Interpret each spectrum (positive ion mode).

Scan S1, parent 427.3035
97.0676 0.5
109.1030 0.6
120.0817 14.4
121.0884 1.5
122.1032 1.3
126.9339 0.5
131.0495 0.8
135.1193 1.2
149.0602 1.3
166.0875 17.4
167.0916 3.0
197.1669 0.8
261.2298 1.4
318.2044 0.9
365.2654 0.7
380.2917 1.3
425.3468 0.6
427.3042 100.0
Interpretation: Likely the lipid FA 18:3 amide of phenylalanine (C27H39NO3, [M+H]+). The selected precursor is its M+1 isotope peak. Confidence 0.76. Observed at 418 s.

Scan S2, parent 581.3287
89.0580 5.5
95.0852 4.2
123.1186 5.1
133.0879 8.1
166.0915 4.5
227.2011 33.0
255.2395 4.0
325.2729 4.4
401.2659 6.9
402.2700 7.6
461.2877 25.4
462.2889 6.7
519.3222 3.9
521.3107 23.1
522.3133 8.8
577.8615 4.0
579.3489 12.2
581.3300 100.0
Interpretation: Mass differences fit C2H4O2 to 521.3107, C6H12O6 to 401.2659. Observed at 403 s.

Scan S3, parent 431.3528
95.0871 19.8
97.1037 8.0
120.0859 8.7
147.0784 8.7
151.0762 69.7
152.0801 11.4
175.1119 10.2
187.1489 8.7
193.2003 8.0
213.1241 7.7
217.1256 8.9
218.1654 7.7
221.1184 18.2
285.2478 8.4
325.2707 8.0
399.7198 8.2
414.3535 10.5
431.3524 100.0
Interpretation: Composition C28H47O3+; not identified further. Observed at 405 s.

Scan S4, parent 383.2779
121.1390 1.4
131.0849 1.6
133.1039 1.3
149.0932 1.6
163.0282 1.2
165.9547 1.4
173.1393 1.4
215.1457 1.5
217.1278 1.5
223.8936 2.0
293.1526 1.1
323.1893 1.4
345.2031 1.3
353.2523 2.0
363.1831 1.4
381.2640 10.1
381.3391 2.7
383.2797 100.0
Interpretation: Tentative composition C22H39O5+. A better scan would help confirm this. Observed at 421 s.

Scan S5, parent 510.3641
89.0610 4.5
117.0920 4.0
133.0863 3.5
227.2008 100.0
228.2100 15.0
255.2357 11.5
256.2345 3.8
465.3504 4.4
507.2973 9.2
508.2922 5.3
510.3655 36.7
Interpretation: Tentative composition C25H52NO9+. Confidence 0.66. Observed at 408 s.
Ranked candidates for C25H48O9 [M+NH4]+: 0.42 CCCCCCCCCCCC(=O)OCCOCCOCCOCCOCCOCC(=O)OC | 0.12 CCCCCCCCCCCC(=O)OCCOCCOCCOCCOCCOCCC(=O)O | 0.46 something else
Fragment ions: 89.0610 C4H9O2+ | 227.2008 C14H27O2+ | 510.3655 C25H52NO9+ (precursor)

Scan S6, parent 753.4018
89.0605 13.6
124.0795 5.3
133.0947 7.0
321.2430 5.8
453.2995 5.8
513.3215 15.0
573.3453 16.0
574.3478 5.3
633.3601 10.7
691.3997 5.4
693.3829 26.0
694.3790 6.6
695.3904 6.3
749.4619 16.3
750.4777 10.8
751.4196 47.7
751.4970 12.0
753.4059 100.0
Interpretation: Mass differences fit C2H4O2 to 693.3829. Fragments with one fitting formula: 89.0605 C4H9O2+. Observed at 402 s.

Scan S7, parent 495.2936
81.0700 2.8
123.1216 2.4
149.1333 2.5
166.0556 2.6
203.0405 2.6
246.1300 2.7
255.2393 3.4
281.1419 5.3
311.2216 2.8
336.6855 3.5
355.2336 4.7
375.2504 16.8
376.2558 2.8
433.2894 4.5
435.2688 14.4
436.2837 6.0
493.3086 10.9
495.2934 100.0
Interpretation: Tentative composition C25H44NaO8+. A better scan would help confirm this. Observed at 401 s.

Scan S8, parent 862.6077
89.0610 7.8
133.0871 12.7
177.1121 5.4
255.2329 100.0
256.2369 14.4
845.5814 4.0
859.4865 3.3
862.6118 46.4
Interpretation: Fragments with one fitting formula: 133.0871 C6H13O3+, 89.0610 C4H9O2+. Observed at 409 s.

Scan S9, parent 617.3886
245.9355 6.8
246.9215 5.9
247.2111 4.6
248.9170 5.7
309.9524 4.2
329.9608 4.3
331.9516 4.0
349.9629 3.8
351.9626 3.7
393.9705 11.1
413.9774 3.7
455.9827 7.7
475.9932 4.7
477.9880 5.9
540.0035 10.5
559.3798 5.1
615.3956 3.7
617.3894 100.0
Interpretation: Tentative composition C30H58NaO11+. A better scan would help confirm this. Observed at 414 s.

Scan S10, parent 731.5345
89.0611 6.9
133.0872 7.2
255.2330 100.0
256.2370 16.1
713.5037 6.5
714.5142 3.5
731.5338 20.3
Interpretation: Tentative composition C37H77O13+. The selected precursor is its M+2 isotope peak. Confidence 0.70. Observed at 411 s.

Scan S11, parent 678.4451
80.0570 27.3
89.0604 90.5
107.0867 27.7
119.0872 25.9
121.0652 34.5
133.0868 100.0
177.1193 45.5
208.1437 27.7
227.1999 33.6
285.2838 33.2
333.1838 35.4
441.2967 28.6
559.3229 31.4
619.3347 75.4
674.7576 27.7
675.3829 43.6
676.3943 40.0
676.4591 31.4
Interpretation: Tentative composition C32H65NNaO12+. This ion alone may not settle the call. Observed at 405 s.

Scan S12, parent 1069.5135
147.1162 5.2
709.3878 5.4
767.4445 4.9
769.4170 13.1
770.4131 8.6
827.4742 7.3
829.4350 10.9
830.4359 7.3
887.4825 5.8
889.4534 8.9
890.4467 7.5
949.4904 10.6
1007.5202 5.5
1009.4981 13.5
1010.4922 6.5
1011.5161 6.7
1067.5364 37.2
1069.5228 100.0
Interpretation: Mass differences fit C2H4O2 to 1009.4981, C6H12O6 to 889.4534. Observed at 402 s.

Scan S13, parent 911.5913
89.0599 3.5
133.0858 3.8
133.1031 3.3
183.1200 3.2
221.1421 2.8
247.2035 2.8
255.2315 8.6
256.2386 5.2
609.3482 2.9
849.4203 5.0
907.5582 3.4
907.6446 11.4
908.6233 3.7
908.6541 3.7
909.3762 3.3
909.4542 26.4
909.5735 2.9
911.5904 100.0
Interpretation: Fragments with one fitting formula: 89.0599 C4H9O2+. Observed at 407 s.

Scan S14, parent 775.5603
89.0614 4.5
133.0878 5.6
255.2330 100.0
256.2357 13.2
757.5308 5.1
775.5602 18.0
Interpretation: Tentative composition C39H81O14+. The selected precursor is its M+2 isotope peak. Confidence 0.51. Observed at 410 s.

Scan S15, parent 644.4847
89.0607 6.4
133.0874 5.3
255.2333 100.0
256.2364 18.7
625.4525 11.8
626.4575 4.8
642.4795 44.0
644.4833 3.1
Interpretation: Fragments with one fitting formula: 133.0874 C6H13O3+, 89.0607 C4H9O2+. Observed at 414 s.

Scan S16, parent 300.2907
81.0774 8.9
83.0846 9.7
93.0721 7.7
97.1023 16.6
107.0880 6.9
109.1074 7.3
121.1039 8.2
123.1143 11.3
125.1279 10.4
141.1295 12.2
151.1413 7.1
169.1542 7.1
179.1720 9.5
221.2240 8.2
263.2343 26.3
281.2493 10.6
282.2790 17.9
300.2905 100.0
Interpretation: Composition C18H38NO2+; not identified further. Observed at 404 s.

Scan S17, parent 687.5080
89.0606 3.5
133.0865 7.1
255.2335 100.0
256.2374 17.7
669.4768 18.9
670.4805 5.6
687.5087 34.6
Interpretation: Tentative composition C35H73O12+. The selected precursor is its M+2 isotope peak. Confidence 0.70. Observed at 413 s.

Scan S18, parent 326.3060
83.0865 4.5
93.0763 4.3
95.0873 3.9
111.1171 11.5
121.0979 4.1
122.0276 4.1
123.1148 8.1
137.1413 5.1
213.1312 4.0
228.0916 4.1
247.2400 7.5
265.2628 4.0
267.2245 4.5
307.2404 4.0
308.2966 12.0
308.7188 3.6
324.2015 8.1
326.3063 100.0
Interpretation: Composition C20H40NO2+; not identified further. Observed at 415 s.

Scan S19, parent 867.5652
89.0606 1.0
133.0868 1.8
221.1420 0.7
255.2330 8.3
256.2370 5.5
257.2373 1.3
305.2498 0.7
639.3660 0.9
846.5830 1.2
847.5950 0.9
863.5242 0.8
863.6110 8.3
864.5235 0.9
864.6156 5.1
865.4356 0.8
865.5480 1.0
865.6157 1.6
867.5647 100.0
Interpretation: Fragments with one fitting formula: 133.0868 C6H13O3+, 89.0606 C4H9O2+. Observed at 408 s.

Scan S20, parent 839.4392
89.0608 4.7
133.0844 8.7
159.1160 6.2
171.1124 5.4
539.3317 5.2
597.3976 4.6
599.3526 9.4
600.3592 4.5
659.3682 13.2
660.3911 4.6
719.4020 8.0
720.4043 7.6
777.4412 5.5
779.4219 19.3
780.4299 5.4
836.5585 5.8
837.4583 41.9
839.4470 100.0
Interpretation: Tentative composition C41H68NaO16+. A better scan would help confirm this. Observed at 404 s.

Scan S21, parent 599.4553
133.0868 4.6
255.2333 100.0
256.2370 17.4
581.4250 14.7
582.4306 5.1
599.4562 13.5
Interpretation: Tentative composition C31H65O10+. The selected precursor is its M+2 isotope peak. Confidence 0.65. Observed at 415 s.

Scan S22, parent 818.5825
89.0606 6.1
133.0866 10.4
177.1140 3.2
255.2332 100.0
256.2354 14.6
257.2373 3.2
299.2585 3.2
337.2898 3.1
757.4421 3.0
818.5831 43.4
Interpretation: Likely CCCCCCCCCCCCCC(=O)OCCOCCOCCOCCOCCOCCOCCOCCOCCOCCOCCOCCOCCO or a close isomer (C40H80O15, [M+NH4]+). Class: Fatty Acyls. Confidence 0.76. Observed at 409 s.
Ranked candidates for C40H80O15 [M+NH4]+: 0.76 CCCCCCCCCCCCCC(=O)OCCOCCOCCOCCOCCOCCOCCOCCOCCOCCOCCOCCOCCO | 0.24 something else
Fragment ions: 89.0606 C4H9O2+ | 133.0866 C6H13O3+ | 255.2332 C16H31O2+ | 818.5831 C40H84NO15+ (precursor)

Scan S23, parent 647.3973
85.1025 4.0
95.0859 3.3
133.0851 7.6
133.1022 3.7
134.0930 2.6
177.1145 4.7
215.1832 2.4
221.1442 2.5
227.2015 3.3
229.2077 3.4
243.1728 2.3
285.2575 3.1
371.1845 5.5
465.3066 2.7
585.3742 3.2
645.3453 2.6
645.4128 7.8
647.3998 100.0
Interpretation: Fragments with one fitting formula: 133.1022 C10H13+, 95.0859 C7H11+, 85.1025 C6H13+. Observed at 401 s.

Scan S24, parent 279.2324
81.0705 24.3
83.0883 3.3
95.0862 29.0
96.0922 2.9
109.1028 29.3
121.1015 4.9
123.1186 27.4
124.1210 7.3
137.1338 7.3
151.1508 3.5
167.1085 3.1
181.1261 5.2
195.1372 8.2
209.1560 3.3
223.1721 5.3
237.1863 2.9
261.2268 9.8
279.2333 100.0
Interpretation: Composition C18H31O2+; not identified further. A better scan would help confirm this. Confidence 0.98. Observed at 417 s.
Fragment ions: 81.0705 C6H9+ | 95.0862 C7H11+ | 109.1028 C8H13+ | 121.1015 C9H13+ | 137.1338 C10H17+ | 167.1085 C10H15O2+ | 237.1863 C15H25O2+ (C3H6 lost) | 279.2333 C18H31O2+ (precursor)

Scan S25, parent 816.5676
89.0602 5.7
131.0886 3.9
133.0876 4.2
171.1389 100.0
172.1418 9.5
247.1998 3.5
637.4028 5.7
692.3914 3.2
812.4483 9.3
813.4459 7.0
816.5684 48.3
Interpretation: Tentatively CCCCCCCC(=O)OCCOCCOCCOCCOCCOCCOCCOCCOCCOCCOCCOCCOC(=O)CCCCCCC or a related isomer (C40H78O15, [M+NH4]+). A better scan would help confirm this. Confidence 0.52. Observed at 420 s.
Ranked candidates for C40H78O15 [M+NH4]+: 0.35 CCCCCCCC(=O)OCCOCCOCCOCCOCCOCCOCCOCCOCCOCCOCCOCCOC(=O)CCCCCCC | 0.09 CCCCCCCCCC(=O)OCCOCCOCCOCCOCCOCCOCCOCCOCCOCCOCCOCCOC(=O)CCCCC | 0.09 CCCCC(CC)C(=O)OCCOCCOCCOCCOCCOCCOCCOCCOCCOCCOCCOCCOC(=O)C(CC)CCCC | 0.07 CCCCCCCC(=O)OCCOCCOCCOCCOCCOCCOCCOCCOCCOCCOCCOCCOC(=O)C(CC)CCCC | 0.40 something else
Fragment ions: 89.0602 C4H9O2+ | 133.0876 C6H13O3+ | 171.1389 C10H19O2+ | 816.5684 C40H82NO15+ (precursor)

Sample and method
Source: Homo sapiens
Instrument: maXis
Study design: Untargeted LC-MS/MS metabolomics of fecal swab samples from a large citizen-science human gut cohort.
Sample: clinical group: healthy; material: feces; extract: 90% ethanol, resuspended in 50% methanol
Data set: AmericanGut3K dataset
Tags: Fecal
